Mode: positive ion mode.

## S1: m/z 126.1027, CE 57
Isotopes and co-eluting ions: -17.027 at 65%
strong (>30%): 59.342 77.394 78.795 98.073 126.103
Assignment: Composition C6H12N3+; not identified further. This scan alone may not settle the call. Observed at 7.4 min.

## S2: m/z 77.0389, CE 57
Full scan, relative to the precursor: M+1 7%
strong (>30%): 51.023 [C4H3+] 77.039 [C6H5+ precursor]
medium (5-30%): 50.015 [C4H2+•] 53.039
weak (<5%): 53.003
Assignment: Composition C6H5+; not identified further. Possibly formed in the source. Observed at 7.4 min.

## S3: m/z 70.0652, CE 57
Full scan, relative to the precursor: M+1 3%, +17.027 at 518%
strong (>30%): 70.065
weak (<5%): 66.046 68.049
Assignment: Composition C4H8N+; not identified further. Observed at 7.4 min.

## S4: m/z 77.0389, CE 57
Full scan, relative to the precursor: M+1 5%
strong (>30%): 51.023 [C4H3+] 77.039 [C6H5+ precursor]
medium (5-30%): 50.015 [C4H2+•] 53.039
weak (<5%): 53.002
Assignment: Composition C6H5+; not identified further. Possibly formed in the source. Observed at 7.5 min.

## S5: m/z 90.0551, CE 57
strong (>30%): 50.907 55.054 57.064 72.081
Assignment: Best ion formula, uncertain: C3H8NO2+. Much of the strong signal is not assigned to this ion. Observed at 7.5 min.

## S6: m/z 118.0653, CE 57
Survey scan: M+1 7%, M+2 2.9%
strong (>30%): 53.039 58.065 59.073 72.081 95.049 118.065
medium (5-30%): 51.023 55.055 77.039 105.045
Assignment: Composition C8H8N+; not identified further. Observed at 7.6 min.

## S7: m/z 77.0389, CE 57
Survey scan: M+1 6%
strong (>30%): 51.023 [C4H3+] 77.039 [C6H5+ precursor]
medium (5-30%): 50.015 [C4H2+•] 53.039
weak (<5%): 53.003
Assignment: Composition C6H5+; not identified further. Possibly formed in the source. Observed at 7.6 min.

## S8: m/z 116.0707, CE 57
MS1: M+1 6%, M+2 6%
strong (>30%): 58.065 [C3H8N+] 72.081 [C4H10N+] 95.049
medium (5-30%): 51.023 [C4H3+] 53.039 [C4H5+] 55.055 [C4H7+] 59.073 70.065 [C4H8N+] 77.038 105.045
Assignment: Ion C5H10NO2+, likely [M+H]+ of C5H9NO2; structure open. Observed at 7.6 min.

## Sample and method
Species named by the depositors: Eggerthella lenta
Acquired on: Thermo Q Exactive HF hybrid Orbitrap
This injection: chromatography: HILIC; ACQUITY UPLC BEH Amide (150 x 2.1mm,1.7um); material: Bacterial culture supernatant; sample: HR_c_TP3i_2; strain: c; time point: TP3
Data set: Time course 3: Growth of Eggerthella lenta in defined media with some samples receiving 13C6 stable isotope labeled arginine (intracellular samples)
